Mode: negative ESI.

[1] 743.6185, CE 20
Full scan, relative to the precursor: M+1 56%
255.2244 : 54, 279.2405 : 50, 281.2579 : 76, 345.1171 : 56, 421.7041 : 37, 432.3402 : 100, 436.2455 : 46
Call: Best ion formula, uncertain: C47H83O6-. This scan alone may not settle the call. Some main peaks are unassigned, so the spectrum may be mixed. RT = 5.7 min

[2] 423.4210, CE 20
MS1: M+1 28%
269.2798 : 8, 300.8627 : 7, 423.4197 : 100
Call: The ion is C28H55O2-. This scan alone may not settle the call. RT = 5.8 min

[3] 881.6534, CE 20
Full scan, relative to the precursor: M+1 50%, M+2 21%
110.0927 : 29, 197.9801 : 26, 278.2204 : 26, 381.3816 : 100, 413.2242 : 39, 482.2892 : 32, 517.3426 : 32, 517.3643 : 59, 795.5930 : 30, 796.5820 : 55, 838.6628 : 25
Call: Best ion formula, uncertain: C54H89O9-. This scan alone may not settle the call. (p = 0.77). RT = 5.6 min

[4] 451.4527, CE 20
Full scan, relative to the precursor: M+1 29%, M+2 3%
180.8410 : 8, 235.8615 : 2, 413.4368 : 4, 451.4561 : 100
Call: The ion is C30H59O2-. This scan alone may not settle the call. RT = 6.3 min

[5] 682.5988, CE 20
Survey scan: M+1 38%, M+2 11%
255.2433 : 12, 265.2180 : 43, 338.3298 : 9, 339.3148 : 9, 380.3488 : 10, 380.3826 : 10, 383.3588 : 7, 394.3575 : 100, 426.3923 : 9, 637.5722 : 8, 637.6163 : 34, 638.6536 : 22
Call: Best ion formula, uncertain: C41H80NO6-. This scan alone may not settle the call. RT = 5.4 min

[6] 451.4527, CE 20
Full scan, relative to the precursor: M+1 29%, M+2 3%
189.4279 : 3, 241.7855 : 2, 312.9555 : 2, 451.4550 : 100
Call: The ion is C30H59O2-. This scan alone may not settle the call. RT = 6.3 min

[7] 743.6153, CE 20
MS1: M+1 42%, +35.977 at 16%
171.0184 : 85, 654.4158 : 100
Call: Best ion formula, uncertain: C47H83O6-. This scan alone may not settle the call. Some main peaks are unassigned, so the spectrum may be mixed. RT = 5.7 min

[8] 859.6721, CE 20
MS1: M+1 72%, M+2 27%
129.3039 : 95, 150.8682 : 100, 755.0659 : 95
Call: Best ion formula, uncertain: C52H91O9-. This scan alone may not settle the call. RT = 6.2 min

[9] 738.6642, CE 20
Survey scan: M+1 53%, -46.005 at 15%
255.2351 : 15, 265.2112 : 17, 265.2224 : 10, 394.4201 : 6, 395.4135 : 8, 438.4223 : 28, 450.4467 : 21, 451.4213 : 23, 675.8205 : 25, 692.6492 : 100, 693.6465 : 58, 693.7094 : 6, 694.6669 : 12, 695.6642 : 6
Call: The ion is C45H88NO6-. RT = 6.4 min

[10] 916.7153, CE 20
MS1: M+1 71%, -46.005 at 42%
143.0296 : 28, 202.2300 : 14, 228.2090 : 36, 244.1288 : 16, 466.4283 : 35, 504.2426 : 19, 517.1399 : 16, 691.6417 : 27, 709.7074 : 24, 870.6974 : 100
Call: Assigned ions: 870.6974 C50H96NO10-, 709.7074 C46H93O4-, 691.6417 C48H83O2-, 466.4283 C29H56NO3-. Best ion formula, uncertain: C51H98NO12-. (p = 0.59). RT = 5.8 min

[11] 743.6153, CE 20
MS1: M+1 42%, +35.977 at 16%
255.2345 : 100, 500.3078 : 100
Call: Best ion formula, uncertain: C47H83O6-. This scan alone may not settle the call. (p = 0.75). RT = 5.7 min.
Possible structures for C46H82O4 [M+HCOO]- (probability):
- 7% C=C(C)C(O)CCC(C)(O)C1CCC2(C)C1CCC1C3(C)CCC(OC(=O)CCCCCCCCCCCCCCC)C(C)(C)C3CCC12C
- 3% CCCCCCCCCCCCCCCC(=O)OC1CCC2(C)C(CCC3(C)C2CCC2C4C(C(C)(C)O)CCC4(C)C(O)CC23C)C1(C)C
- 90% something else

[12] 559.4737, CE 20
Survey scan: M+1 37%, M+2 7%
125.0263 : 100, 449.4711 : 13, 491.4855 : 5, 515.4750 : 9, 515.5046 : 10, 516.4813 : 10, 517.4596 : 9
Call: The ion is C36H63O4-. This scan alone may not settle the call. Some main peaks are unassigned, so the spectrum may be mixed. RT = 5.5 min

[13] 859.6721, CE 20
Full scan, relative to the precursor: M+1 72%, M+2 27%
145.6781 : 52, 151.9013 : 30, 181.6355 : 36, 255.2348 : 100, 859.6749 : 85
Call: Best ion formula, uncertain: C52H91O9-. This scan alone may not settle the call. RT = 6.2 min

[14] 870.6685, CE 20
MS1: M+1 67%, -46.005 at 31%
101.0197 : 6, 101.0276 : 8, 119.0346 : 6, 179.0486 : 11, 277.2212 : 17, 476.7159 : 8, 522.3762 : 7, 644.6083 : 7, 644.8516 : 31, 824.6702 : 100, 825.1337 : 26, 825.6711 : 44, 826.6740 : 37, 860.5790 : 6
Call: Main product ions: 826.6740 C48H92NO9-, 824.6702 C48H90NO9-, 644.6083 C46H78N-, 179.0486 C13H7O-. Best ion formula, uncertain: C49H92NO11-. (p = 0.76). RT = 5.4 min

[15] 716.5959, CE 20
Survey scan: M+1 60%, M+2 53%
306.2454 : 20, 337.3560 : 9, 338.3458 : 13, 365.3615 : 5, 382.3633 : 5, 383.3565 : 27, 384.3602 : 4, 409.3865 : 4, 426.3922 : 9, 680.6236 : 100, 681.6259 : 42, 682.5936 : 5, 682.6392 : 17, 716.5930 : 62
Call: Probably Cer 42:1;O4, C42H83NO5, as [M+Cl]-. Another ion of the same compound would help confirm this. (p = 0.83). RT = 5.7 min

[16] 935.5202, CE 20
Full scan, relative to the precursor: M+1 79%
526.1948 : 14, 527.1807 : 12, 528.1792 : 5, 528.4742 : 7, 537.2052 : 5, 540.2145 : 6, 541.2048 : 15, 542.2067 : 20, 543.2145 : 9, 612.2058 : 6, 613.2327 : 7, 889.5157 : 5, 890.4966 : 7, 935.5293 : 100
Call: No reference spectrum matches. No formula scored well. Mass differences fit CH3NO to 890.4966, CH2O2 to 889.5157. RT = 4.9 min

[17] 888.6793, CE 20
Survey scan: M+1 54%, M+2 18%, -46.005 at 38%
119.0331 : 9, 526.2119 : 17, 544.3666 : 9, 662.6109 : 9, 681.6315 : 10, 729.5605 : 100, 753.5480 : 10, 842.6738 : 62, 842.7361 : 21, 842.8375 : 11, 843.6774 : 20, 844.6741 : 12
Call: The ion is C49H94NO12-. This scan alone may not settle the call. RT = 5.3 min

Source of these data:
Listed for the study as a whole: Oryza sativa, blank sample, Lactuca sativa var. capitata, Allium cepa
Mass spectrometer: Waters Xevo G2 Q-Tof
Run details: growth med: soil (promix and vermiculite); organism: Cucurbita maxima; tissue: leaf, stem; cultivar: Tsurunashiyakko
Data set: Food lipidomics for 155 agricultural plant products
